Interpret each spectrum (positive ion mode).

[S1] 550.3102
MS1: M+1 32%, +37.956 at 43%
86.096 <2>
104.106 <8> "C5H14NO+"
184.072 <100> "C5H15NO4P+"
532.299 <3>
550.309 <4> "C26H49NO9P+ precursor"
Annotation: Likely formula C26H48NO9P ([M+H]+, ion C26H49NO9P+). Likely class: Glycerophospholipids. This scan alone may not settle the call. Confidence 0.82. Retention time: 0.8 min. Energy setting: 27.

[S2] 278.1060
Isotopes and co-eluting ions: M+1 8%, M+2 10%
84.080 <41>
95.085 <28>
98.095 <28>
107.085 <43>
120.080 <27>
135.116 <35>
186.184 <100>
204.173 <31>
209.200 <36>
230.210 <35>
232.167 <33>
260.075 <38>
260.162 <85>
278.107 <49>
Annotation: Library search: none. Formula: undetermined. Low-mass fragments fit 98.095 C6H12N+, 84.080 C5H10N+. Possible markers: 84.080 (lysine or pipecolate immonium). Retention time: 0.8 min. Energy setting: 27.

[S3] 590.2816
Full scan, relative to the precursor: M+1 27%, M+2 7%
86.096 <23> "C5H12N+"
104.106 <22> "C5H14NO+"
162.954 <33> "C2H5KO4P+"
184.072 <3>
200.910 <2>
407.216 <52>
443.140 <2>
531.208 <100> "C23H41KO9P+ (loss of C3H9N)"
590.281 <16> "C26H50KNO9P+ precursor"
Annotation: A weak lead: LPC 18:2;O2, C26H50NO9P, [M+K]+. Another ion of the same compound would help confirm this. Confidence 0.61. Retention time: 0.8 min. Energy setting: 27.

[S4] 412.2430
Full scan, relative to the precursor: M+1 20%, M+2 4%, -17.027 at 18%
84.080 <5> "C5H10N+"
89.059 <5> "C4H9O2+"
104.106 <3> "C5H14NO+"
116.070 <6> "C5H10NO2+"
140.067 <3>
184.072 <67> "C5H15NO4P+"
216.952 <3>
269.037 <3>
278.079 <3>
329.203 <3>
363.083 <4>
405.728 <3>
412.243 <100> "C18H39NO7P+ precursor"
Annotation: Ion formula C18H39NO7P+; adduct and structure open. Likely class: Glycerophospholipids. This scan alone may not settle the call. Confidence 0.95. Retention time: 0.8 min. Energy setting: 27.

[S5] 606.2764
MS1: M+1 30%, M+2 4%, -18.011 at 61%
86.096 <34> "C5H12N+"
104.106 <42> "C5H14NO+"
162.955 <77> "C2H5KO4P+"
217.972 <34>
218.980 <13> "C5H9KO5P+"
222.028 <16> "C5H14KNO4P+"
277.045 <14>
291.001 <8>
335.123 <10>
423.212 <35>
459.115 <78>
518.188 <27> "C21H38KNO9P+ (loss of C5H12O)"
547.203 <100> "C23H41KO10P+ (loss of C3H9N)"
606.275 <26> "C26H50KNO10P+ precursor"
Annotation: A weak lead: PC 18:1;O2, C26H50NO10P, [M+K]+. Another ion of the same compound would help confirm this. Confidence 0.68. Retention time: 0.8 min. Energy setting: 27.

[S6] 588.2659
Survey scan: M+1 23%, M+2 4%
86.096 <22> "C5H12N+"
104.106 <25> "C5H14NO+"
148.831 <2>
148.841 <3>
148.851 <2>
162.955 <31> "C2H5KO4P+"
184.072 <15>
200.910 <3>
222.027 <2>
405.200 <47>
529.192 <100> "C23H39KO9P+ (loss of C3H9N)"
588.266 <9> "C26H48KNO9P+ precursor"
Annotation: Likely formula C26H48NO9P ([M+K]+, ion C26H48KNO9P+). Likely class: Glycerophospholipids. Another ion of the same compound would help confirm this. Confidence 0.78. Retention time: 0.8 min. Energy setting: 27.

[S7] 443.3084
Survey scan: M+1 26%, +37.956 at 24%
81.069 <7> "C6H9+"
83.060 <10> "C4H7N2+"
84.044 <24> "C4H6NO+"
95.085 <11> "C7H11+"
101.070 <17> "C4H9N2O+"
102.054 <25> "C4H8NO2+"
109.101 <8> "C8H13+"
129.065 <100> "C5H9N2O2+"
130.049 <79> "C5H8NO3+"
147.075 <92> "C5H11N2O3+"
243.209 <10> "C18H27+"
261.219 <18> "C18H29O+"
279.230 <54> "C18H31O2+"
296.256 <11> "C18H34NO2+"
Annotation: Likely formula C23H42N2O6 ([M+H]+, ion C23H43N2O6+). Likely class: Carboxylic acids and derivatives. This scan alone may not settle the call. Confidence 0.84. Retention time: 0.8 min. Energy setting: 27.

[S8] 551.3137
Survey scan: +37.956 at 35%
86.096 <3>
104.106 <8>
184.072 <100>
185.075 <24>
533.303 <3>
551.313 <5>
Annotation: Tentative composition C26H49NO9P+. What was isolated is the M+1 isotope of that ion. Confidence 0.65. Retention time: 0.8 min. Energy setting: 27.

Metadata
Sample origin: Helicoverpa armigera
Instrument: Thermo Fusion Tribrid Orbitrap
Treatment: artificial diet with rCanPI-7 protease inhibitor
Time: late response (48 h)
Medium: artificial diet
Method: positive mode
Material: whole larvae
Run details: sample source: Late
Study: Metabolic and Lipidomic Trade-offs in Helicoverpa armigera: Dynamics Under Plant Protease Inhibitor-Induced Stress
